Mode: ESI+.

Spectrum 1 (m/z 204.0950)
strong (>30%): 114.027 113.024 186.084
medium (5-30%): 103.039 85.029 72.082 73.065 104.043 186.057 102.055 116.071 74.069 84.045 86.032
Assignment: Neutral losses: H2O to 186.084. Tentative composition C9H15O5+. The selected precursor is its M+1 isotope peak. Eluted at 8.0 min.

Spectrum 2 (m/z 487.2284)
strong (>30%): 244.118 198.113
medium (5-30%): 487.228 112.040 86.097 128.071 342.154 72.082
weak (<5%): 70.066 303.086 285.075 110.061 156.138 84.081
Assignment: Possibly a dimer of the ion at 244.118. Low-mass fragments fit 128.071 C6H10NO2+, 112.040 C5H6NO2+, 86.097 C5H12N+. Candidate ion formulas, none certain: C22H35N2O10+ (score 0.62, explains 85%). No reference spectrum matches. Eluted at 8.1 min.

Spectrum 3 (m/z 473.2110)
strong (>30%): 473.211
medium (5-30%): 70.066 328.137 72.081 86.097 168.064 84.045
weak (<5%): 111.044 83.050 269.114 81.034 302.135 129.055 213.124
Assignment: Low-mass fragments fit 86.097 C5H12N+, 84.045 C4H6NO+, 72.081 C4H10N+. Often a marker: 86.097 (leucine or isoleucine immonium), 84.045 (glutamate or glutamine fragment); isomers are possible. Formula: undetermined. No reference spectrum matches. Eluted at 7.9 min.

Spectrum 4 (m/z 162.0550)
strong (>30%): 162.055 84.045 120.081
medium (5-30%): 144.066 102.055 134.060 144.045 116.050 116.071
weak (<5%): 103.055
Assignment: Neutral losses: H2O to 144.045, CO to 134.060, CH2O2 to 116.050. The ion is C9H8NO2+. Eluted at 8.3 min.

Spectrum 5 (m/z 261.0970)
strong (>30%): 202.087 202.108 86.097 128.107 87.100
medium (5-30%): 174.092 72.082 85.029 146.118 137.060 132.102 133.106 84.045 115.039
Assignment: Neutral losses: C6H10O4 to 115.039. Low-mass fragments fit 86.097 C5H12N+, 85.029 C4H5O2+, 84.045 C4H6NO+. Often a marker: 86.097 (leucine or isoleucine immonium), 84.045 (glutamate or glutamine fragment); isomers are possible. Formula: undetermined. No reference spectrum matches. Eluted at 8.4 min.

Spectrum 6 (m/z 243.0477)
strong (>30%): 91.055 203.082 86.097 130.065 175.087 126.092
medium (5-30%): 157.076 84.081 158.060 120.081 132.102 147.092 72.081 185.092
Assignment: Low-mass fragments fit 91.055 C7H7+. Often a marker: 91.055 (benzyl or tropylium); isomers are possible. Formula: undetermined. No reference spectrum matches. Eluted at 7.9 min.

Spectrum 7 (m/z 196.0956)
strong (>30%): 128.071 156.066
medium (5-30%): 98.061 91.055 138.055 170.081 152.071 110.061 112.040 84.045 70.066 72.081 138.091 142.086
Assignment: Low-mass fragments fit 156.066 C7H10NO3+, 128.071 C6H10NO2+, 98.061 C5H8NO+. Formula: undetermined. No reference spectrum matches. Eluted at 8.4 min.

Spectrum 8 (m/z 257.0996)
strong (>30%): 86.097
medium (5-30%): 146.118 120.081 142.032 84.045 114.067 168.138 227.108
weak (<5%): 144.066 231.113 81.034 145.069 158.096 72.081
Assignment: Low-mass fragments fit 120.081 C8H10N+, 86.097 C5H12N+, 84.045 C4H6NO+. Often a marker: 120.081 (phenylalanine immonium), 86.097 (leucine or isoleucine immonium); isomers are possible. Formula: undetermined. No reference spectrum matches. Eluted at 8.4 min.

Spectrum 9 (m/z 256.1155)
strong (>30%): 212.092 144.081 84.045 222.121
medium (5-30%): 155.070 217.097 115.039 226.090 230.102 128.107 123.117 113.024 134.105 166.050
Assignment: Low-mass fragments fit 144.081 C10H10N+, 115.039 C5H7O3+, 84.045 C4H6NO+. Often a marker: 84.045 (glutamate or glutamine fragment); isomers are possible. Formula: undetermined. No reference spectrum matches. Eluted at 8.0 min.

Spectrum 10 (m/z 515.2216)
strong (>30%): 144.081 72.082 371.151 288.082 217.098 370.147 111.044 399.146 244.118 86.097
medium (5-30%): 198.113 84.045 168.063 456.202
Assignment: Low-mass fragments fit 144.081 C10H10N+, 111.044 C6H7O2+, 86.097 C5H12N+. Often a marker: 86.097 (leucine or isoleucine immonium); isomers are possible. Formula: undetermined. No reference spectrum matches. Eluted at 8.0 min.

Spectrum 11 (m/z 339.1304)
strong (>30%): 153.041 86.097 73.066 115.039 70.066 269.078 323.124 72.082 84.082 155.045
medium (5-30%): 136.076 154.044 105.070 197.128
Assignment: Low-mass fragments fit 115.039 C5H7O3+, 86.097 C5H12N+, 70.066 C4H8N+. Often a marker: 86.097 (leucine or isoleucine immonium), 70.066 (proline immonium); isomers are possible. Formula: undetermined. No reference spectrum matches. Eluted at 8.1 min.

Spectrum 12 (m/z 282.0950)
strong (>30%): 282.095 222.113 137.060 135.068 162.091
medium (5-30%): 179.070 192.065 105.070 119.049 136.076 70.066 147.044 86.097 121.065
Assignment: Low-mass fragments fit 136.076 C8H10NO+, 105.070 C8H9+, 70.066 C4H8N+. Formula: undetermined. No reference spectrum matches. Eluted at 8.2 min.

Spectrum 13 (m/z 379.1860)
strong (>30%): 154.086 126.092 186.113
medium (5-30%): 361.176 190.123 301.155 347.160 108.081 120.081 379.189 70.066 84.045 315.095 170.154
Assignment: Neutral losses: H2O to 361.176. C19H27N2O6+; most likely C19H26N2O6 as [M+H]+. No structure assigned. Eluted at 8.1 min.

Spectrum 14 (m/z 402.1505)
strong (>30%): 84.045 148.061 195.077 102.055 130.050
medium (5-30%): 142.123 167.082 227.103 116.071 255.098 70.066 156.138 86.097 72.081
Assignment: C16H24N3O9+; most likely C16H23N3O9 as [M+H]+. No structure assigned. Eluted at 8.0 min.

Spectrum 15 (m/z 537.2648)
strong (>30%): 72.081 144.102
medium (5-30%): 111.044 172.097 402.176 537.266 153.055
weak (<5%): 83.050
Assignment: Low-mass fragments fit 144.102 C7H14NO2+, 111.044 C6H7O2+, 72.081 C4H10N+. Candidate ion formulas, none certain: C23H41N2O12+ (score 0.61, explains 100%). The first would be C23H40N2O12 as [M+H]+. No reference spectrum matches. Eluted at 8.1 min.

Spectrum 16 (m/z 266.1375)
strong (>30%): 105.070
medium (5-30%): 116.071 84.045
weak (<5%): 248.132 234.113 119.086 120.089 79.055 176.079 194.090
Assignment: Low-mass fragments fit 116.071 C5H10NO2+, 105.070 C8H9+, 84.045 C4H6NO+. Formula: undetermined. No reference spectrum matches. Eluted at 8.3 min.

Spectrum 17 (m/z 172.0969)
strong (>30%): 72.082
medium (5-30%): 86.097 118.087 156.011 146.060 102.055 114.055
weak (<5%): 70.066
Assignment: Neutral losses: C3H2O3 to 86.097. C8H14NO3+; most likely C8H13NO3 as [M+H]+. No structure assigned. Eluted at 8.1 min.
Ranked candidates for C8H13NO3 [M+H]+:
  3-methyl-2-(prop-2-enoylamino)butanoic acid, C=CC(=O)NC(C(=O)O)C(C)C: 0.17
  other: 0.83

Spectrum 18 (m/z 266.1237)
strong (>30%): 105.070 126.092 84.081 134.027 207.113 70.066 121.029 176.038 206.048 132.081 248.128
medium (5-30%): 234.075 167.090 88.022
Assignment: Low-mass fragments fit 126.092 C7H12NO+, 84.081 C5H10N+. Often a marker: 84.081 (lysine or pipecolate immonium); isomers are possible. Candidate ion formulas, none certain: C10H20NO7+ (score 0.26, explains 40%). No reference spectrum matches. Eluted at 7.9 min.

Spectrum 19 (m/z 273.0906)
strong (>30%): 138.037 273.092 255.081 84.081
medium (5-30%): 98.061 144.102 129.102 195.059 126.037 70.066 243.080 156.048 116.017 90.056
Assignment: Neutral losses: H2O to 255.081, CH2O to 243.080. Tentative composition C11H17N2O4S+. Eluted at 8.1 min.

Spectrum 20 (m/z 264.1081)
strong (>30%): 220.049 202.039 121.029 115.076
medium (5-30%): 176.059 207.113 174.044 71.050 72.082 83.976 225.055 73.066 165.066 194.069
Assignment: Low-mass fragments fit 115.076 C6H11O2+, 73.066 C4H9O+. Formula: undetermined. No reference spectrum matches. Eluted at 7.8 min.

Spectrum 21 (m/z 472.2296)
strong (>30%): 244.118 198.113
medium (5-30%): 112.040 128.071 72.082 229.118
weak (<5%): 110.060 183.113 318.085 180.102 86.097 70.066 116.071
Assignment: Low-mass fragments fit 128.071 C6H10NO2+, 112.040 C5H6NO2+. Formula: undetermined. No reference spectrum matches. Eluted at 8.0 min.

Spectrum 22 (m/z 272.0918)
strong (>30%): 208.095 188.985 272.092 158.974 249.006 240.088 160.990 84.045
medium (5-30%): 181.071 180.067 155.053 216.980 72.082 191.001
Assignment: Low-mass fragments fit 84.045 C4H6NO+. Often a marker: 84.045 (glutamate or glutamine fragment); isomers are possible. Formula: undetermined. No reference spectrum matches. Eluted at 7.9 min.

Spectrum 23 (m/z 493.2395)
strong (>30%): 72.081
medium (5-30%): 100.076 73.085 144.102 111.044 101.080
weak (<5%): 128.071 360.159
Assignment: Low-mass fragments fit 144.102 C7H14NO2+, 100.076 C5H10NO+, 72.081 C4H10N+. Candidate ion formulas, none certain: C21H37N2O11+ (score 0.29, explains 74%). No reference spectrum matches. Eluted at 7.9 min.

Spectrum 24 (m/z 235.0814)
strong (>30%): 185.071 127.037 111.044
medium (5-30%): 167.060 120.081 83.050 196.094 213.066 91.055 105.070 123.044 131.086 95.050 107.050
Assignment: Low-mass fragments fit 111.044 C6H7O2+, 95.050 C6H7O+, 83.050 C5H7O+. Formula: undetermined. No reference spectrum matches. Eluted at 8.4 min.

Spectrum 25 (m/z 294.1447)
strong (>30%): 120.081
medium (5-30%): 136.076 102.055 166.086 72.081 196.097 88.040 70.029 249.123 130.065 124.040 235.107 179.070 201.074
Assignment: Neutral losses: CH3NO to 249.123. Tentative composition C14H20N3O4+. Eluted at 7.8 min.

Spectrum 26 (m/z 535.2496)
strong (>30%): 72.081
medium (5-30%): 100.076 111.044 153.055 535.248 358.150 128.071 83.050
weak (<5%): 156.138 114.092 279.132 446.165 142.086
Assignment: Low-mass fragments fit 111.044 C6H7O2+, 100.076 C5H10NO+, 72.081 C4H10N+. Candidate ion formulas, none certain: C23H39N2O12+ (score 0.75, explains 98%). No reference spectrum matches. Eluted at 8.2 min.

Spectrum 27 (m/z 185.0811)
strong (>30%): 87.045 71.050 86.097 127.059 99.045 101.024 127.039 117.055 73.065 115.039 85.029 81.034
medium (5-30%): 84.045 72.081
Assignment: Low-mass fragments fit 99.045 C5H7O2+, 87.045 C4H7O2+, 71.050 C4H7O+. Formula: undetermined. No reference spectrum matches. Eluted at 8.2 min.

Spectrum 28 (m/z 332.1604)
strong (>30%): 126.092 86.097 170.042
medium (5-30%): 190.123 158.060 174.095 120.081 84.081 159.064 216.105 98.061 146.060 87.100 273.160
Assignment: Tentative composition C17H22N3O4+. Eluted at 8.2 min.

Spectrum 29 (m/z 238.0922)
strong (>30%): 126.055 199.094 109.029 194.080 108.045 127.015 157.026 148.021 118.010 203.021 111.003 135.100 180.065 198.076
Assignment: Tentative composition C8H16NO7+. Much of the strong signal is not assigned to this ion. Eluted at 7.9 min.

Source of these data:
Species named by the depositors: Streptomyces
Acquired on: Q Exactive
Study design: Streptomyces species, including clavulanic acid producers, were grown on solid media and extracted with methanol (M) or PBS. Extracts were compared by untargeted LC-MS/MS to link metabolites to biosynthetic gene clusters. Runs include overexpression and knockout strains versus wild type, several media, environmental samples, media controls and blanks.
Genotype: wild type
Extract: methanol
Data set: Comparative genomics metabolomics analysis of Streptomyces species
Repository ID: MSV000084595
